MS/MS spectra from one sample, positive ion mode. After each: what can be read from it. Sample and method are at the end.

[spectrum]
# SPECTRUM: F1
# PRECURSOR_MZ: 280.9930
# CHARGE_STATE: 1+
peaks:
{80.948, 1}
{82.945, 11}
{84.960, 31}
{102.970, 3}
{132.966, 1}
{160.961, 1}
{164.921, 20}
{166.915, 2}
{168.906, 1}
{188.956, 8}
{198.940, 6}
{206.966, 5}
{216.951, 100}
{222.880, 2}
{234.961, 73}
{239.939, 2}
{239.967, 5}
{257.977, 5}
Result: Likely inorganic or metal-containing ion. (p = 0.80).

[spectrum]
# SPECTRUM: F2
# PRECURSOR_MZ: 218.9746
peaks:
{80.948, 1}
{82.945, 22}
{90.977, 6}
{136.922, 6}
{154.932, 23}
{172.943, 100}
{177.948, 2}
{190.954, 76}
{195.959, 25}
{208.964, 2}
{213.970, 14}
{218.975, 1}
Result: Likely inorganic or metal-containing ion. (p = 0.80).

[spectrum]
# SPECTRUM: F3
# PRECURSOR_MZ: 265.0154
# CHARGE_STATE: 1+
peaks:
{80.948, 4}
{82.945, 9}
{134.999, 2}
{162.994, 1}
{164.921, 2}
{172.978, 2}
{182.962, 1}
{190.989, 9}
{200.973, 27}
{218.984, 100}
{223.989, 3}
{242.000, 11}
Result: Likely metal adduct ion. (p = 0.66).

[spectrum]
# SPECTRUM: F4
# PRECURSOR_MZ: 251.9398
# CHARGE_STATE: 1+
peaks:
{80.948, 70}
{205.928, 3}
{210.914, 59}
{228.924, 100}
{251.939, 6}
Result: Likely inorganic or metal-containing ion. (p = 0.80).

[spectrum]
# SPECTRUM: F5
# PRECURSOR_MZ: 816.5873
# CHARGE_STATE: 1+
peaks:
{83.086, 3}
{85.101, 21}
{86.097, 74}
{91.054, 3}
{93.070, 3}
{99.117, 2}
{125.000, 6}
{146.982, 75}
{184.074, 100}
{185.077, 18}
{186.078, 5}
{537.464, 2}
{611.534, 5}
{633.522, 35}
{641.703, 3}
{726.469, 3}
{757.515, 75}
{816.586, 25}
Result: Tentative composition C46H84NNaO7P+. Likely class: Glycerophospholipids. (p = 0.73).
Peaks:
- 85.101 C6H13+
- 86.097 C5H12N+
- 146.982 C2H5NaO4P+
- 757.515 C43H75NaO7P+ (loss of C3H9N)
- 816.586 C46H84NNaO7P+ (precursor)

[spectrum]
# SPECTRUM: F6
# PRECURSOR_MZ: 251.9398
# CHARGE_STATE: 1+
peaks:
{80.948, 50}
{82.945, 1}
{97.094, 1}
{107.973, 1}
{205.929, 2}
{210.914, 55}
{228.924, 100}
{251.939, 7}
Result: Likely inorganic or metal-containing ion. (p = 0.80).

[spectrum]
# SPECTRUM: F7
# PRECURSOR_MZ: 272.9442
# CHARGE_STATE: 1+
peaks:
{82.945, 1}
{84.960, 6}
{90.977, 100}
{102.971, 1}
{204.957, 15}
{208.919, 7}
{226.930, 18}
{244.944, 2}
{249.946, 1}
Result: Likely inorganic or metal-containing ion. (p = 0.80).

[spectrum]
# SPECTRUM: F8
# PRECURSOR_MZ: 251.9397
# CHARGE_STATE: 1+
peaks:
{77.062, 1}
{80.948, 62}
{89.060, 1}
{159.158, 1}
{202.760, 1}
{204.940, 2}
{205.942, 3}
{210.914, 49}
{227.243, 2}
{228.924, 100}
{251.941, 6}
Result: Likely inorganic or metal-containing ion. (p = 0.80).

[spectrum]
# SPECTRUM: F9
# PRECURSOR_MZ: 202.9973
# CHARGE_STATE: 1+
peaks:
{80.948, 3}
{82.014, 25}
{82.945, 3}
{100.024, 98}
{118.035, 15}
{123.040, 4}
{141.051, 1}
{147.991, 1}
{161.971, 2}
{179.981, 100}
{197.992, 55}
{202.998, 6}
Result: Likely magnesium adduct ion: MgC4H7N2O4S+. (p = 0.50).

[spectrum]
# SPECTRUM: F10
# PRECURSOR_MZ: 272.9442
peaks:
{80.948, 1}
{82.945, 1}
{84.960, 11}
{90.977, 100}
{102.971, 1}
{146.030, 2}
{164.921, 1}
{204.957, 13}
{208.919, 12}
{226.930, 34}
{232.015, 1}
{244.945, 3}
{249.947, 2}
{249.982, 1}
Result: Likely inorganic or metal-containing ion. (p = 0.80).

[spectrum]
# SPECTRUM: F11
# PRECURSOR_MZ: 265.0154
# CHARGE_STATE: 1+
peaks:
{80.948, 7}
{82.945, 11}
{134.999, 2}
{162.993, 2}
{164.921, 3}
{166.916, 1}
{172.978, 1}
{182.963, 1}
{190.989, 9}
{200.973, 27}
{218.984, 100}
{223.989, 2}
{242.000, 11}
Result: Likely metal adduct ion. (p = 0.66).

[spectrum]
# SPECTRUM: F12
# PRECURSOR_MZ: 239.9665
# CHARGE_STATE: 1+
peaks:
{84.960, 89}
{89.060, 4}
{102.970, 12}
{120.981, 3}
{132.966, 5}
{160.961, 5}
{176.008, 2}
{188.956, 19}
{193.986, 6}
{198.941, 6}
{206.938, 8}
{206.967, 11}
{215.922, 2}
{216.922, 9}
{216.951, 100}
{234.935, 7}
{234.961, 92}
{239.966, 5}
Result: Likely inorganic or metal-containing ion. (p = 0.80).

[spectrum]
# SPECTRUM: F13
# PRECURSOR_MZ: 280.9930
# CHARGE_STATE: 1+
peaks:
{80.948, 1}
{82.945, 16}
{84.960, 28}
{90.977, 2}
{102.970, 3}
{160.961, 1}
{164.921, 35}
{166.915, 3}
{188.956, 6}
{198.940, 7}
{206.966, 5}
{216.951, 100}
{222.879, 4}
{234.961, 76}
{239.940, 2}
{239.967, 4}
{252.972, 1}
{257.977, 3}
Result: Likely inorganic or metal-containing ion. (p = 0.80).

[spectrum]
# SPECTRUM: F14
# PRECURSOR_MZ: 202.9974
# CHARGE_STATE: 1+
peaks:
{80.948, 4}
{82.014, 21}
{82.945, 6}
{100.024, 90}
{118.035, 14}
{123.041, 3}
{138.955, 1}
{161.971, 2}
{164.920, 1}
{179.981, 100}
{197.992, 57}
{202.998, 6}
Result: Likely magnesium adduct ion: MgC4H7N2O4S+. (p = 0.50).

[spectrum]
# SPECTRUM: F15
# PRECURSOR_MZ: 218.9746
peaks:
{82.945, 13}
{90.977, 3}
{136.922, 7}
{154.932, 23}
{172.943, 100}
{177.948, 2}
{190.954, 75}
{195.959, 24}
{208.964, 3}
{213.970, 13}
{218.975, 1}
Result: Likely inorganic or metal-containing ion. (p = 0.80).

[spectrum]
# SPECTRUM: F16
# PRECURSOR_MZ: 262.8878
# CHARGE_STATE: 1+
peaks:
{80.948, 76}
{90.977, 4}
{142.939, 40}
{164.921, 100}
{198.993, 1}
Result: Likely inorganic or metal-containing ion. (p = 0.65).

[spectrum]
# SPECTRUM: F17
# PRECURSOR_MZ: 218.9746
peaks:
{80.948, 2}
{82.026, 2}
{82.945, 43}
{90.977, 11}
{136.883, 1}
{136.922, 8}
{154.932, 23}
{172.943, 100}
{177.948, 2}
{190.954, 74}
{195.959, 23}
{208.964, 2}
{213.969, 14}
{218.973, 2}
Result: Likely inorganic or metal-containing ion. (p = 0.80).

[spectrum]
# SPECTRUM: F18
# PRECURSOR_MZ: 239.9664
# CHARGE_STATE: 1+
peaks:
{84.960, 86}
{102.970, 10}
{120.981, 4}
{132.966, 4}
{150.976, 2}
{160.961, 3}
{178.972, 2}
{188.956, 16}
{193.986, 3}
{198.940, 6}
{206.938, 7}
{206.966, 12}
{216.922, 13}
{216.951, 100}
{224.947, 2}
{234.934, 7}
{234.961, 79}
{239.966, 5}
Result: Likely inorganic or metal-containing ion. (p = 0.80).

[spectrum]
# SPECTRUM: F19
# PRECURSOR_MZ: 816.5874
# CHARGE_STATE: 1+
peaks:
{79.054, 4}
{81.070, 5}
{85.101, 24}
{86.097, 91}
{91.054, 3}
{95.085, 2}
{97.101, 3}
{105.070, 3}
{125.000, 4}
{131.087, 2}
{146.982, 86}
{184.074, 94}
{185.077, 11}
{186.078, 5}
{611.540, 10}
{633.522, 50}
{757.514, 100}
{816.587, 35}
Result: Tentative composition C46H84NNaO7P+. Likely class: Glycerophospholipids. (p = 0.57).
Peaks:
- 81.070 C6H9+
- 85.101 C6H13+
- 86.097 C5H12N+
- 146.982 C2H5NaO4P+
- 757.514 C43H75NaO7P+ (loss of C3H9N)
- 816.587 C46H84NNaO7P+ (precursor)

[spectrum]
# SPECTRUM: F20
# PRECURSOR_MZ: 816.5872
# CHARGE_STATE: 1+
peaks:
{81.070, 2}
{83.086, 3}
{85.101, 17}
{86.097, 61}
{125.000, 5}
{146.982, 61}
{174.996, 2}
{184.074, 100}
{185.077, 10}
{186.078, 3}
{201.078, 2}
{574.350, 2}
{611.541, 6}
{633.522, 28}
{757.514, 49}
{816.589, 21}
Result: Tentative composition C46H84NNaO7P+. (p = 0.73).
Peaks:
- 85.101 C6H13+
- 86.097 C5H12N+
- 146.982 C2H5NaO4P+
- 611.541 C41H71O3+
- 757.514 C43H75NaO7P+ (loss of C3H9N)
- 816.589 C46H84NNaO7P+ (precursor)

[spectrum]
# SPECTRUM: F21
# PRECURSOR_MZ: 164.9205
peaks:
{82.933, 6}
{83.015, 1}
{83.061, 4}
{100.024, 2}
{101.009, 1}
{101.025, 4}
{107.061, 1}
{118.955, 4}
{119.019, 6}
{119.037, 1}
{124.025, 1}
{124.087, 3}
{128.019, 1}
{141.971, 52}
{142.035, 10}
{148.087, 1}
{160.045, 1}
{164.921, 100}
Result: No confident match or formula.

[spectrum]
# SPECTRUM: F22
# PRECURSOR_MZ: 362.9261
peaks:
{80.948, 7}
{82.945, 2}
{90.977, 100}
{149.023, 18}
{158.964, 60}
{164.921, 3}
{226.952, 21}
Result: Likely salt cluster ion: C5H5O10Na6+. (p = 0.94).

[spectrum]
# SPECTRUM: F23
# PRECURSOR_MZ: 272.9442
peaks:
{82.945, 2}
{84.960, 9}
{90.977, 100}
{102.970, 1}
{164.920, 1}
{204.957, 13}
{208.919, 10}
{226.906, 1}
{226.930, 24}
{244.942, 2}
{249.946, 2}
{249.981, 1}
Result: Likely inorganic or metal-containing ion. (p = 0.80).

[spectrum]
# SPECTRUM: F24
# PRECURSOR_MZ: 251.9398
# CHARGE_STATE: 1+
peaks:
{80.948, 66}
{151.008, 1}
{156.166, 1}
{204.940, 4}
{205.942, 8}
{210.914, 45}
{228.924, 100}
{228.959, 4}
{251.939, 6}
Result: Likely inorganic or metal-containing ion. (p = 0.80).

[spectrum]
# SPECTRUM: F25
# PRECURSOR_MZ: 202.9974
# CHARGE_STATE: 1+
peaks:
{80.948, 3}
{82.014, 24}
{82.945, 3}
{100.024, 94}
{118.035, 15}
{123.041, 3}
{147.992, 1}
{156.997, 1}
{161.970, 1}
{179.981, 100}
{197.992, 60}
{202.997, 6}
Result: Likely magnesium adduct ion: MgC4H7N2O4S+. (p = 0.50).

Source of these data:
Instrument: Q Exactive
Run details: method: positive mode, V/Ca/Mg infusion; run type: blank
Dataset: 06102022 QE pos-mode
Repository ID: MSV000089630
